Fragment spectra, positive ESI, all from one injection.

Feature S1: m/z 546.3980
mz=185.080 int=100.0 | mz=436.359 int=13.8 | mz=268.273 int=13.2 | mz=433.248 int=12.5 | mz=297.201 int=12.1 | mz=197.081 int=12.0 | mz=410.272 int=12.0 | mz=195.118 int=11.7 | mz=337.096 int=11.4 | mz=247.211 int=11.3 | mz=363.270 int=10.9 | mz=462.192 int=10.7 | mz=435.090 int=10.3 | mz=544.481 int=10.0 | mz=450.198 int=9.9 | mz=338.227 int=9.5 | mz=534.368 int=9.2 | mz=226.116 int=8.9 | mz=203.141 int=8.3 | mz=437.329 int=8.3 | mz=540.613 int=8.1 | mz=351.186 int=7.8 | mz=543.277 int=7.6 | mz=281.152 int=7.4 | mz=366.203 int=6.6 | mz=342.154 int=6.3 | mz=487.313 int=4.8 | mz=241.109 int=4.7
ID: Tentative composition C29H56NO8+. This ion alone may not settle the call. RT 8.9 min.

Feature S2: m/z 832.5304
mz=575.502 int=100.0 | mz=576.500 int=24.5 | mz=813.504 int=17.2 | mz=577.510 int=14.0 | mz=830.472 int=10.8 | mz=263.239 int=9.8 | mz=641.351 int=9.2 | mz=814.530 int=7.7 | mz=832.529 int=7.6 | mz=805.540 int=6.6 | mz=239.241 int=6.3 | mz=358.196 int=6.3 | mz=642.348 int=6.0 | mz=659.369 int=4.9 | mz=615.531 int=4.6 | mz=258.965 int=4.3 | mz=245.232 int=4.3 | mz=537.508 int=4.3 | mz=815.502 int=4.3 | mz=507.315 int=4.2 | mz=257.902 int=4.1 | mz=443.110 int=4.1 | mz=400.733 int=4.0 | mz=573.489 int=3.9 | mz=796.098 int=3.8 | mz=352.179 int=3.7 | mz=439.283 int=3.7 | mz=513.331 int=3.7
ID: Tentative composition C41H80NNaO12P+. This ion alone may not settle the call. (p = 0.62). RT 9.0 min.

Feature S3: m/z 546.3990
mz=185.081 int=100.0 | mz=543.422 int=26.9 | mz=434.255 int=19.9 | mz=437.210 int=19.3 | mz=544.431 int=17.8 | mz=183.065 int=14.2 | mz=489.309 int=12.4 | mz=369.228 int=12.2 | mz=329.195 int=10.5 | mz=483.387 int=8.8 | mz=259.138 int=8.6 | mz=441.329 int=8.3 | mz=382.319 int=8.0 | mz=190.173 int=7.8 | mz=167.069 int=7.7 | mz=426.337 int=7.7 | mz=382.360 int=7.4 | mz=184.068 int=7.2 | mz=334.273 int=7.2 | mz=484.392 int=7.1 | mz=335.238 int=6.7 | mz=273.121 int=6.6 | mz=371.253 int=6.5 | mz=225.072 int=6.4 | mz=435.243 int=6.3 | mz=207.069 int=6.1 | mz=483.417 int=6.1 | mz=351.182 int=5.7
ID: Tentative composition C29H56NO8+. This ion alone may not settle the call. (p = 0.79). RT 9.0 min.

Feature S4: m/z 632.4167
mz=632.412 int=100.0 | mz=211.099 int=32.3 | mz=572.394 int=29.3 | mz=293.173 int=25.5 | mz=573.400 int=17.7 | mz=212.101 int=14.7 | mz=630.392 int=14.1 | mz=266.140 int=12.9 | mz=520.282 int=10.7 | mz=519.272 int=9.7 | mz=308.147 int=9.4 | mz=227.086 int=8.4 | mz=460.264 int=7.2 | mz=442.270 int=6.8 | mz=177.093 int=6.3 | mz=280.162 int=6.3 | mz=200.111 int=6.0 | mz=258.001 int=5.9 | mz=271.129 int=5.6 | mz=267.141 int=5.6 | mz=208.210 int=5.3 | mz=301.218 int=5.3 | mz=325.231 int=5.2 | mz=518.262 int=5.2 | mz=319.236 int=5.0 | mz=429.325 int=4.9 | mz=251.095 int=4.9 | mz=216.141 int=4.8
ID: Tentative composition C36H58NO8+. This scan alone may not settle the call. RT 9.0 min.

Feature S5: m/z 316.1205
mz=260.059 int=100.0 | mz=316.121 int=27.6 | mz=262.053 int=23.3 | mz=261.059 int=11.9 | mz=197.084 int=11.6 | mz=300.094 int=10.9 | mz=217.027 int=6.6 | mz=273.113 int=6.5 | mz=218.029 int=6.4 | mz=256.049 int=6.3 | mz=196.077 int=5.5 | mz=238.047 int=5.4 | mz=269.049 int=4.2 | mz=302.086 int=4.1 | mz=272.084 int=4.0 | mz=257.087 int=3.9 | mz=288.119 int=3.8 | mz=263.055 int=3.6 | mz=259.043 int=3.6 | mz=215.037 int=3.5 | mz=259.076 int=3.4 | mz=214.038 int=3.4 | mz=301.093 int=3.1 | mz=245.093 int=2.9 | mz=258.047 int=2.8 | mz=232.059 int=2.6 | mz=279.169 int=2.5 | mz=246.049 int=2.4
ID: Fragments: 260.059 C13H11ClN3O+, 197.084 C10H14ClN2+. [M+H]+ of C17H18ClN3O, probably Bumetrizole, Cc1cc(-n2nc3ccc(Cl)cc3n2)c(O)c(C(C)(C)C)c1. Likely class: Azoles. (p = 0.83). RT 9.0 min.
Chance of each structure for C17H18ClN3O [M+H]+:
Bumetrizole, Cc1cc(-n2nc3ccc(Cl)cc3n2)c(O)c(C(C)(C)C)c1, p=0.83
other, p=0.17

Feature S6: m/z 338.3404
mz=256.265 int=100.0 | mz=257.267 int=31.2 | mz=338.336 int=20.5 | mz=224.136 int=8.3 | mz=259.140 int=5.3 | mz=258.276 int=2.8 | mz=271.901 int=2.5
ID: Composition C22H44NO+; not identified further. This scan alone may not settle the call. RT 9.1 min.

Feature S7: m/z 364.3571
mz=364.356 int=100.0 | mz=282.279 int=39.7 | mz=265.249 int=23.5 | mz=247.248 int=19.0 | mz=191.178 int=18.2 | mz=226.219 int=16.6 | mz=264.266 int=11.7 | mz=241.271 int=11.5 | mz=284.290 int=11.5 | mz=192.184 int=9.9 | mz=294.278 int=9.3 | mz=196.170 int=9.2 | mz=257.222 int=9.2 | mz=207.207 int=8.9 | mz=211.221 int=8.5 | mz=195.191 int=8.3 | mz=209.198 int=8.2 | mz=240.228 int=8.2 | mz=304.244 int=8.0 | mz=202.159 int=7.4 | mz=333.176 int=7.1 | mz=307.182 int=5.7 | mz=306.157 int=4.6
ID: Assigned ions: 294.278 C19H36NO+, 282.279 C18H36NO+. Tentative composition C24H46NO+. RT 9.2 min.

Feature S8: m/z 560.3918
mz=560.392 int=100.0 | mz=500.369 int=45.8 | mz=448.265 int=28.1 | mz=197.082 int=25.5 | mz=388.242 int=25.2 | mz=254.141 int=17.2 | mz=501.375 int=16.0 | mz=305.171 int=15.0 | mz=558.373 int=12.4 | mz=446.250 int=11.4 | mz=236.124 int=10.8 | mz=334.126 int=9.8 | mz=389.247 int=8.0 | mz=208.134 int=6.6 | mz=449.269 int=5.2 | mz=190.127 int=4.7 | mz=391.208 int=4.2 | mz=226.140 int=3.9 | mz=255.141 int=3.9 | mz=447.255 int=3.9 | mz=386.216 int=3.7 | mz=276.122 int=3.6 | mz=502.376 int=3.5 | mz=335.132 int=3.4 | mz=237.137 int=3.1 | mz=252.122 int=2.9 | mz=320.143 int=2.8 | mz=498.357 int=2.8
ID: Fragment formulas: 500.369 C29H51NNaO4+, 448.265 C23H39NNaO6+. Likely formula C31H55NO6 ([M+Na]+, ion C31H55NNaO6+). (p = 0.81). RT 9.2 min.

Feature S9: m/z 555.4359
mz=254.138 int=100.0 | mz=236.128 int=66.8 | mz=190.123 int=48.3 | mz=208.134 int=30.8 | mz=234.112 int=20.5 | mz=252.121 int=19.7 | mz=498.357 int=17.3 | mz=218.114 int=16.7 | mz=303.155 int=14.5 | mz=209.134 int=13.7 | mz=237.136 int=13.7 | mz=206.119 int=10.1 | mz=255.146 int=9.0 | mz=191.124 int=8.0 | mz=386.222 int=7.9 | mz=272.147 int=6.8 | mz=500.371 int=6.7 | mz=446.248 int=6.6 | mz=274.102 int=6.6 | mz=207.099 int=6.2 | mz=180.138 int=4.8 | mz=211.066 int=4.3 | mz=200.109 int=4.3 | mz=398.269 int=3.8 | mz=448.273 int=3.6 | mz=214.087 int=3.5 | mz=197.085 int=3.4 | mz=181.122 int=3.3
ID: Likely formula C31H55NO6 ([M+NH4]+, ion C31H59N2O6+). This ion alone may not settle the call. (p = 0.78). RT 9.2 min.

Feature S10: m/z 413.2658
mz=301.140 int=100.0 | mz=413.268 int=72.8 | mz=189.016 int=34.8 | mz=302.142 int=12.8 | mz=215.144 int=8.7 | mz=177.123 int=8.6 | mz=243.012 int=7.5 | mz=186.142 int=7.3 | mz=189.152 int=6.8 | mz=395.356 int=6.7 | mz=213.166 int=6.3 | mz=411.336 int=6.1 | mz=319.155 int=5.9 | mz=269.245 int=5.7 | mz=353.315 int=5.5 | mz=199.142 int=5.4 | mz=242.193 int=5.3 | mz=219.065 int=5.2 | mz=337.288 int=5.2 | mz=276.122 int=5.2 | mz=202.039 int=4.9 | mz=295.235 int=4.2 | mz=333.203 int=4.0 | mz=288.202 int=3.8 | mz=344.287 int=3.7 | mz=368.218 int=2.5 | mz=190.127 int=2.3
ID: Assigned ions: 301.140 C16H22NaO4+, 189.016 C8H6NaO4+. [M+Na]+ of C24H38O4; a weak lead is Dioctyl Phthalate, CCCCCCCCOC(=O)c1ccccc1C(=O)OCCCCCCCC or something close to it. Likely class: Benzene and substituted derivatives. (p = 0.57). RT 9.3 min.
Chance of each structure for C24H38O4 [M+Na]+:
Dioctyl Phthalate, CCCCCCCCOC(=O)c1ccccc1C(=O)OCCCCCCCC, p=0.57
Diisooctyl phthalate, CC(C)CCCCCOC(=O)c1ccccc1C(=O)OCCCCCC(C)C, p=0.08
other, p=0.35

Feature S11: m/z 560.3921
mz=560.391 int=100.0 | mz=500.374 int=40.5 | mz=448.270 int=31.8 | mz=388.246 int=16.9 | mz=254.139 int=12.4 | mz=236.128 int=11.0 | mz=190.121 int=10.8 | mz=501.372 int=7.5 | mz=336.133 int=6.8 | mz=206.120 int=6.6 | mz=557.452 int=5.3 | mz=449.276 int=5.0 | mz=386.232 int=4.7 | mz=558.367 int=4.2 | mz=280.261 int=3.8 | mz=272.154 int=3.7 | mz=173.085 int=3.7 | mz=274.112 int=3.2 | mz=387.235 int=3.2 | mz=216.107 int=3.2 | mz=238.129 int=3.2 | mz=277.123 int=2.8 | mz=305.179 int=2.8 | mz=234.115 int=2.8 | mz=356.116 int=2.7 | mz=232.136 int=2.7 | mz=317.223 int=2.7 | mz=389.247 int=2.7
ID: Likely formula C31H55NO6 ([M+Na]+, ion C31H55NNaO6+). Likely class: Fatty Acyls. This scan alone may not settle the call. (p = 0.70). RT 9.3 min.

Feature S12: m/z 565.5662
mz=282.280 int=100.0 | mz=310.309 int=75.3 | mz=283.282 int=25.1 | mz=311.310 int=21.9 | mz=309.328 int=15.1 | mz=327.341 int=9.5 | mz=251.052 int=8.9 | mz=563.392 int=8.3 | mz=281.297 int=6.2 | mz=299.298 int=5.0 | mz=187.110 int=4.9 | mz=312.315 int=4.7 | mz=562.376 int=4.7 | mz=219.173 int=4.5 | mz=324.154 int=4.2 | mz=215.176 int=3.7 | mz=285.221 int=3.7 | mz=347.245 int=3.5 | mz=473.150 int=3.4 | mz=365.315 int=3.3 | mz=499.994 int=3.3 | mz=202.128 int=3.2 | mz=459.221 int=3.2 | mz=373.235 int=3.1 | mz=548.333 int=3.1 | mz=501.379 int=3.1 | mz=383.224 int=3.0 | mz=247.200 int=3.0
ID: Composition C36H73N2O2+; not identified further. This scan alone may not settle the call. RT 9.4 min.

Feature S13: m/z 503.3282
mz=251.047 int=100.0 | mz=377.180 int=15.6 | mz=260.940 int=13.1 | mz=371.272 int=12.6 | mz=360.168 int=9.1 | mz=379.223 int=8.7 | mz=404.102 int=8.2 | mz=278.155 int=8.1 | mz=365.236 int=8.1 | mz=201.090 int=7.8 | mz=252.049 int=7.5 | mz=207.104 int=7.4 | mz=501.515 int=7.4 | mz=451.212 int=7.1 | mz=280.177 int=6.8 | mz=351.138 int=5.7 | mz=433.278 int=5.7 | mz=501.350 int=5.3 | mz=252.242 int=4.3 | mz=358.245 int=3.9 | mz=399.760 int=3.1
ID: Likely formula C30H47O4P ([M+H]+, ion C30H48O4P+). This scan alone may not settle the call. (p = 0.73). RT 9.4 min.
Chance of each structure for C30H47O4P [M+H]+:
bis(4-nonylphenyl) hydrogen phosphate, CCCCCCCCCc1ccc(OP(=O)(O)Oc2ccc(CCCCCCCCC)cc2)cc1, p=0.27
dinonyl (2-phenylphenyl) phosphate, CCCCCCCCCOP(=O)(OCCCCCCCCC)Oc1ccccc1-c1ccccc1, p=0.06
2-heptylundecyl diphenyl phosphate, CCCCCCCCCC(CCCCCCC)COP(=O)(Oc1ccccc1)Oc1ccccc1, p=0.04
other, p=0.63

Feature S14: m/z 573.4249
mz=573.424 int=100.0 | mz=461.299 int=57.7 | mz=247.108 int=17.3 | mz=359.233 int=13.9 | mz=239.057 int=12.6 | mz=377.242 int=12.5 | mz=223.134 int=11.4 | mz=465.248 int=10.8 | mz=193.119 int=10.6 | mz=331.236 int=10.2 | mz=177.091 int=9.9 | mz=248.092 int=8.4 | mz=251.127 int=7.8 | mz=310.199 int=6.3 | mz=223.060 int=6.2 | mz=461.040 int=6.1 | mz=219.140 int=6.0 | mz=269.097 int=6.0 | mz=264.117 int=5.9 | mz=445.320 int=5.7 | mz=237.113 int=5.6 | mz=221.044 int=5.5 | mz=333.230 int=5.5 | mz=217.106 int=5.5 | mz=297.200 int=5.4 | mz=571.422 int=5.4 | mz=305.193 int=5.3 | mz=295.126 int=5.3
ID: Tentative composition C32H58N2NaO5+. This ion alone may not settle the call. (p = 0.74). RT 9.4 min.

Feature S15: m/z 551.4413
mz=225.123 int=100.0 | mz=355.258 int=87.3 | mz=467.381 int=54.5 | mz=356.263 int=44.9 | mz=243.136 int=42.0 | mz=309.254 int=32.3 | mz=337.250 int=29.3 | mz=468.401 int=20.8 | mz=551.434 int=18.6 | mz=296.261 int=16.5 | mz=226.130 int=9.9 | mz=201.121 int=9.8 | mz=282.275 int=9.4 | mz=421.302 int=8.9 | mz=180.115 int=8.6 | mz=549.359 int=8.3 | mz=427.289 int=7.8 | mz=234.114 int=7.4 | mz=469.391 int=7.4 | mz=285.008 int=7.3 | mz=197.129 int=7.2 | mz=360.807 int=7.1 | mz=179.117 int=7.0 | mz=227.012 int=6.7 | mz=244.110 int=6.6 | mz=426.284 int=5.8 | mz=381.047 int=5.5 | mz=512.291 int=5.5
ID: Tentative composition C32H59N2O5+. This scan alone may not settle the call. (p = 0.74). RT 9.4 min.

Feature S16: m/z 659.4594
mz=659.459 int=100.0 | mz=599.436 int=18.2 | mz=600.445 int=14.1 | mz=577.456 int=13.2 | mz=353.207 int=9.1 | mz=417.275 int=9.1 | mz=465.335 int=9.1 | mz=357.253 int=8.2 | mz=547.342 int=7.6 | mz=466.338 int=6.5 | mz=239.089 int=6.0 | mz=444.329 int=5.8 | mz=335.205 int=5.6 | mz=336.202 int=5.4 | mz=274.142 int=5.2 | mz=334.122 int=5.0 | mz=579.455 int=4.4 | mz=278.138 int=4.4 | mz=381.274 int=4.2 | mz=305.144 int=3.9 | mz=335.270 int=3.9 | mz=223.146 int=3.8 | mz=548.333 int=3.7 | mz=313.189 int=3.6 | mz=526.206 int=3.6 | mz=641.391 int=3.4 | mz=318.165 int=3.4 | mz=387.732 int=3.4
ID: Likely formula C36H64N2O7 ([M+Na]+, ion C36H64N2NaO7+). Likely class: Carboxylic acids and derivatives. This scan alone may not settle the call. (p = 0.82). RT 9.5 min.

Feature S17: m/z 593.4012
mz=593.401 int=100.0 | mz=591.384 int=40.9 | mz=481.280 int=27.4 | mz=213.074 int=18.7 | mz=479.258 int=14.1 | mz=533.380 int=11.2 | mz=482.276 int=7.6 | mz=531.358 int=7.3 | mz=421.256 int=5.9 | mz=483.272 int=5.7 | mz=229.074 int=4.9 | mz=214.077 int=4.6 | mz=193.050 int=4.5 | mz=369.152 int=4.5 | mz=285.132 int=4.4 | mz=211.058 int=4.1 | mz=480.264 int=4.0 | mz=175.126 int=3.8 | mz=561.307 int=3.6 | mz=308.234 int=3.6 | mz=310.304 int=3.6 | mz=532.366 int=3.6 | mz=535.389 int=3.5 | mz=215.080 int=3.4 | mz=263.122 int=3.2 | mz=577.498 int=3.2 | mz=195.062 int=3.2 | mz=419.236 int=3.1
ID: Peaks explained: 533.380 C30H54NaO6+, 421.256 C22H38NaO6+, 213.074 C8H14NaO5+. Tentative composition C32H58NaO8+. RT 9.6 min.

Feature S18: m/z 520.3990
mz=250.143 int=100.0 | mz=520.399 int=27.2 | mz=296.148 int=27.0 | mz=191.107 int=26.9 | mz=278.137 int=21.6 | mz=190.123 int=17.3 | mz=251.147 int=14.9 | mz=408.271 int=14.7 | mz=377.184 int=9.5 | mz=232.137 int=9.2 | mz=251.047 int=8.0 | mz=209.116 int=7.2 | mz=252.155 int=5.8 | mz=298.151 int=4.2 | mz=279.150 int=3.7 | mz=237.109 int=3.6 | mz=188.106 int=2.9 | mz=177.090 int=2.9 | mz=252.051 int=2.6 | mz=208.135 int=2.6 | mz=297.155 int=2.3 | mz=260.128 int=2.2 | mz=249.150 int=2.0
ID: Tentative composition C31H54NO5+. This scan alone may not settle the call. (p = 0.79). RT 9.6 min.

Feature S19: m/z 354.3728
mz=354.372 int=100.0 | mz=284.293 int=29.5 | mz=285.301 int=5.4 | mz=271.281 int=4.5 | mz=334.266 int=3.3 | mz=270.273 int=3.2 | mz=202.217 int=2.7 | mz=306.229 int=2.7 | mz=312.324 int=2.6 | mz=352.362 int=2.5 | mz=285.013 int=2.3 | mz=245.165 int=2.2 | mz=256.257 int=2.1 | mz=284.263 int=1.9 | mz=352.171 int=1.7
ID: Tentative composition C23H48NO+. RT 9.6 min.

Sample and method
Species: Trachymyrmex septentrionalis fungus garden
Mass spectrometer: maXis
Run details: material: fungus garden; extract: dichloromethane/methanol; method: C18 reversed phase, ESI, maXis Q-TOF
Data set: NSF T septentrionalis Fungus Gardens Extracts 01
